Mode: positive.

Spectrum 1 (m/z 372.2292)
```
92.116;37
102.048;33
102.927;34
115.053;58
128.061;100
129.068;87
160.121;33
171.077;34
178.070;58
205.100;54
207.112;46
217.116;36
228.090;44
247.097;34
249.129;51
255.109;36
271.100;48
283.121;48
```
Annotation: Ion formula probably C26H30NO+. This scan alone may not settle the call. Some main peaks are unassigned, so the spectrum may be mixed. Elutes at 5.1 min.

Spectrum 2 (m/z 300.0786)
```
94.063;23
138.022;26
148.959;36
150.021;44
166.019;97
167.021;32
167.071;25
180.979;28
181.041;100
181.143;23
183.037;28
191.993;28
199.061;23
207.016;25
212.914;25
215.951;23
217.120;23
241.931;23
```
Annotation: Tentatively Frentizole, COc1ccc2nc(NC(=O)Nc3ccccc3)sc2c1 (C15H13N3O2S, [M+H]+). Some main peaks are unassigned, so the spectrum may be mixed. Elutes at 5.1 min.

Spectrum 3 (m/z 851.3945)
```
105.035;5
182.012;4
309.135;5 C16H21O6+
327.151;4
328.968;4
437.190;100
438.196;35
439.184;4
441.237;4
460.799;4
470.294;5
500.206;4
590.000;6
675.966;5
705.781;5
748.897;4
749.186;4
807.996;12
```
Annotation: Ion formula probably C48H60NaO12+. This scan alone may not settle the call. Elutes at 5.3 min.

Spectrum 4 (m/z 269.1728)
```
95.089;43
107.085;93 C8H11+
108.053;30
109.101;92 C8H13+
110.107;52
123.117;29 C9H15+
131.086;29 C10H11+
134.107;30
135.079;56 C9H11O+
135.115;31 C10H15+
149.131;30 C11H17+
151.147;77 C11H19+
159.109;36
163.079;36
167.140;100
175.146;53 C13H19+ loss of C2H6O4
195.137;89 C12H19O2+ loss of C3H6O2
196.141;41
```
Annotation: Ion formula probably C15H25O4+. This scan alone may not settle the call. Elutes at 5.4 min.

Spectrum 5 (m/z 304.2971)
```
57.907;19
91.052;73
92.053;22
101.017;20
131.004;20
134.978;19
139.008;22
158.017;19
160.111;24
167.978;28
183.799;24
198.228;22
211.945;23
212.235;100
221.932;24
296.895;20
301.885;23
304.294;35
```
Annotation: [M]+ of C21H38N; a weak lead is Benzododecinium, CCCCCCCCCCCC[N+](C)(C)Cc1ccccc1 or something close to it. Some main peaks are unassigned, so the spectrum may be mixed. Elutes at 5.4 min.

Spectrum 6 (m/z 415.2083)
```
73.934;5
100.991;5
103.056;7
104.059;6
105.071;26 C8H9+
107.084;6
107.106;7
113.059;20 C6H9O2+
119.084;22
120.095;5
133.064;100
135.084;5
151.077;6
210.161;5
233.158;6
312.297;6
330.891;6
337.101;6
```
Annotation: Ion C22H32NaO6+, likely [M+Na]+ of C22H32O6; structure open. This scan alone may not settle the call. Elutes at 5.5 min.
Possible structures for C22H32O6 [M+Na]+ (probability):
CC(=O)OCC(=CC(=O)O)CCC1C(C=O)=CC(O)C2C(C)(C)CCCC12C, p=24%
something else, p=76%

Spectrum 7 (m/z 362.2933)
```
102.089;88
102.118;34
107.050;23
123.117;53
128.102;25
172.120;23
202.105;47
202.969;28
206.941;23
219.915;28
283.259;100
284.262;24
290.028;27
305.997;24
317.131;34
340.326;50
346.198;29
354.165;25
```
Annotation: Ion formula probably C19H40NO5+. This scan alone may not settle the call. Some main peaks are unassigned, so the spectrum may be mixed. Elutes at 5.6 min.

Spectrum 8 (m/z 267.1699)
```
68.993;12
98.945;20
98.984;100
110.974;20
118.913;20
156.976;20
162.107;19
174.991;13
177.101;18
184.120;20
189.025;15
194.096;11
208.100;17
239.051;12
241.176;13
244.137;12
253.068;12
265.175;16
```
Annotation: Ion formula probably C12H28O4P+. This scan alone may not settle the call. Some main peaks are unassigned, so the spectrum may be mixed. Elutes at 5.7 min.

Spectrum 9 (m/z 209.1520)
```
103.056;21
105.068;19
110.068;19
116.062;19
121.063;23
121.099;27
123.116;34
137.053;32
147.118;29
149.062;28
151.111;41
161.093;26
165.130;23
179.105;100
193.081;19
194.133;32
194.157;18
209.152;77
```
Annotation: Ion formula probably C13H21O2+. This scan alone may not settle the call. Some main peaks are unassigned, so the spectrum may be mixed. Elutes at 5.8 min.

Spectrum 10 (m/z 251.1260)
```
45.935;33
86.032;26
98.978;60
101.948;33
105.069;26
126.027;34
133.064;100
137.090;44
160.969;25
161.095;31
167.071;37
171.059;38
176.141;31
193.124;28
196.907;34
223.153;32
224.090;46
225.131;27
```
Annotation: Ion formula probably C14H19O4+. This scan alone may not settle the call. Some main peaks are unassigned, so the spectrum may be mixed. Elutes at 5.8 min.

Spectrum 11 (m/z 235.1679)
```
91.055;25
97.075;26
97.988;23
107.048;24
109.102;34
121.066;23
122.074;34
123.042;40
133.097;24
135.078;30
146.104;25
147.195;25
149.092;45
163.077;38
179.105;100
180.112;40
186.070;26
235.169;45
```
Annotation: Ion formula probably C15H23O2+. Some main peaks are unassigned, so the spectrum may be mixed. Elutes at 5.9 min.

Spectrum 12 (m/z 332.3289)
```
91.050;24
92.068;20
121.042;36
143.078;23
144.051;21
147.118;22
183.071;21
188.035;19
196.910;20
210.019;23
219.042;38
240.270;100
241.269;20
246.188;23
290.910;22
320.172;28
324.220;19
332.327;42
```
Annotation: [M]+ of C23H42N; probably Benzyl-dimethyl-tetradecylammonium, CCCCCCCCCCCCCC[N+](C)(C)Cc1ccccc1 or a near isomer. Some main peaks are unassigned, so the spectrum may be mixed. Elutes at 5.9 min.

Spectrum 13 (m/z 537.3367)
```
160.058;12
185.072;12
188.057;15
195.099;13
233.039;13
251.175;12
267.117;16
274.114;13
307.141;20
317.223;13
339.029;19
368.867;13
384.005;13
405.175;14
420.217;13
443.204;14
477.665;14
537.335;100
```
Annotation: Ion formula probably C28H50NaO8+. This scan alone may not settle the call. Some main peaks are unassigned, so the spectrum may be mixed. Elutes at 5.9 min.

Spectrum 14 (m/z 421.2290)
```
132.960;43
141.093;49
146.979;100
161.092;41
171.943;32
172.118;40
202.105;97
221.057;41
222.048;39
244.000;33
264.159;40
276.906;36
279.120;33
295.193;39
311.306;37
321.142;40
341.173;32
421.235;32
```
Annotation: Ion formula probably C18H39NaO7P+. Some main peaks are unassigned, so the spectrum may be mixed. Elutes at 6.0 min.

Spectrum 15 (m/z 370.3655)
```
66.926;3
68.881;3
79.048;3
79.101;4
94.036;4
100.013;4
100.110;30 C6H14N+
101.110;4
105.042;3
106.025;3
127.120;4
142.157;100 C9H20N+
143.161;17
166.143;3
202.176;22
203.114;4
324.322;15 C21H42NO+ loss of C2H6O
370.364;20 C23H48NO2+ (precursor)
```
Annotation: Ion formula probably C23H48NO2+. This scan alone may not settle the call. Elutes at 6.0 min.

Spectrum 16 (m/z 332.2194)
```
74.020;11
187.953;10
229.144;15
230.153;17 C15H20NO+
244.163;19
256.167;9 C17H22NO+ loss of C3H8O2
258.150;32 C16H20NO2+ loss of C4H10O
258.190;13
270.188;36
271.192;24
272.198;15 C18H26NO+ loss of C2H4O2
286.218;71 C19H28NO+ loss of CH2O2
287.214;10
299.185;12
299.218;10
314.209;100 C20H28NO2+ loss of H2O
315.213;20
332.220;20 C20H30NO3+ (precursor)
```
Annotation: Ion formula probably C20H30NO3+. This scan alone may not settle the call. Elutes at 6.0 min.

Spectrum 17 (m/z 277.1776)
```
105.068;19 C8H9+
107.054;16
122.956;16
135.079;16 C9H11O+
137.058;16 C8H9O2+
144.092;25
156.092;15
159.082;31 C11H11O+
159.113;34
173.122;15
179.105;75 C11H15O2+ loss of C6H10O
199.201;15
213.166;15
216.939;15
217.159;21 C15H21O+ loss of C2H4O2
219.136;39 C14H19O2+ loss of C3H6O
219.903;17
235.168;100 C15H23O2+ loss of C2H2O
```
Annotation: Ion formula probably C17H25O3+. This scan alone may not settle the call. Elutes at 6.0 min.

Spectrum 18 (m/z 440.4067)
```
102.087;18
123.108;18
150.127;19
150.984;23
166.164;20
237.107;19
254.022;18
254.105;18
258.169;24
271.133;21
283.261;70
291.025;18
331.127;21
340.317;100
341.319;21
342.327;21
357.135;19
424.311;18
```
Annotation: Ion formula probably C27H54NO3+. This scan alone may not settle the call. Some main peaks are unassigned, so the spectrum may be mixed. Elutes at 6.0 min.

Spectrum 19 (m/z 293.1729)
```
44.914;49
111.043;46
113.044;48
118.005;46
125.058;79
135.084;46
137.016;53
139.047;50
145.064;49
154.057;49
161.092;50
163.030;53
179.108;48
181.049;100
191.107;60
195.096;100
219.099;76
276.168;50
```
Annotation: Ion formula probably C17H25O4+. This scan alone may not settle the call. Some main peaks are unassigned, so the spectrum may be mixed. Elutes at 6.0 min.

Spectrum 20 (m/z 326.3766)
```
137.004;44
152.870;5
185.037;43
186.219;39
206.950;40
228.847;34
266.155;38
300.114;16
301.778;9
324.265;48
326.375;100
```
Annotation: Ion formula probably C22H48N+. This scan alone may not settle the call. Some main peaks are unassigned, so the spectrum may be mixed. Elutes at 6.1 min.

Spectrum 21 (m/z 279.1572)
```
63.984;2
69.086;2
78.903;2
97.083;3
105.964;2
107.075;2
120.984;2
121.028;15 C7H5O2+
121.054;3
122.030;3
140.927;3
148.927;2
149.022;100 C8H5O3+
149.052;2
150.027;11
151.924;2
180.982;2
209.100;2
```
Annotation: Ion C16H23O4+, likely [M+H]+ of C16H22O4; structure open. This scan alone may not settle the call. Elutes at 6.2 min.

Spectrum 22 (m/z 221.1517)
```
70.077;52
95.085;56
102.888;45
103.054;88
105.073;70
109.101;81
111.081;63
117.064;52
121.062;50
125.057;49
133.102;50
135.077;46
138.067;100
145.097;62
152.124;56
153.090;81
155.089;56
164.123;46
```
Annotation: Ion formula probably C14H21O2+. This scan alone may not settle the call. Some main peaks are unassigned, so the spectrum may be mixed. Elutes at 6.4 min.

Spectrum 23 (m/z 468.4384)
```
102.091;25 C5H12NO+
103.093;6
123.116;6 C9H15+
184.172;2
254.069;3
311.293;100 C20H39O2+
312.295;25
313.310;5 C20H41O2+
328.320;12 C20H42NO2+
329.320;5
352.108;2
368.349;75 C23H46NO2+
369.355;18
370.353;3
395.361;3
412.375;2
450.433;3
468.435;13 C29H58NO3+ (precursor)
```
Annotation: [M+H]+ of C29H57NO3; a weak lead is CCCCCCCCCCCCCCCCCC(=O)OCCN1C(C)(C)CC(O)CC1(C)C or something close to it. Likely class: Fatty Acyls. Elutes at 6.4 min.
Possible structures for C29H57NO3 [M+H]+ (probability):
CCCCCCCCCCCCCCCCCC(=O)OCCN1C(C)(C)CC(O)CC1(C)C, p=61%
something else, p=39%

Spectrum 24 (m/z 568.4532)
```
87.991;8
102.094;30
123.118;13 C9H15+
128.103;15
183.950;7
184.888;9
205.119;8
218.165;8
310.242;7
311.292;50 C20H39O2+
312.294;8
313.313;9 C20H41O2+
327.198;8
368.350;100 C23H46NO2+
369.356;26
370.366;11 C23H48NO2+
469.245;9
568.452;19 C33H62NO6+ (precursor)
```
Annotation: Ion C33H62NO6+, likely [M+H]+ of C33H61NO6; structure open. This scan alone may not settle the call. Elutes at 6.6 min.
Possible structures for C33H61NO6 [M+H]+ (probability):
CCCCCCCCCCCCCCCCCC(=O)OCCN1C(C)(C)CC(OC(=O)CCC(=O)O)CC1(C)C (in silico), p=16%
something else, p=84%

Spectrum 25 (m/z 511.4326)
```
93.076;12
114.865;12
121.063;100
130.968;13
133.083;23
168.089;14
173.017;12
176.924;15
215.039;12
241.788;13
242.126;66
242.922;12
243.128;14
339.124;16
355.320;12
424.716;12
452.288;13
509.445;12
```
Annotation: [M]+ of C32H55N4O; a weak lead is Thonzonium, CCCCCCCCCCCCCCCC[N+](C)(C)CCN(Cc1ccc(OC)cc1)c1ncccn1 or something close to it. Some main peaks are unassigned, so the spectrum may be mixed. Elutes at 6.6 min.

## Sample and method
Acquired on: maXis
Extract: methanol
Run type: standard
Dose: 10 µM
Project: NIH Pharmacologically Active Library
Repository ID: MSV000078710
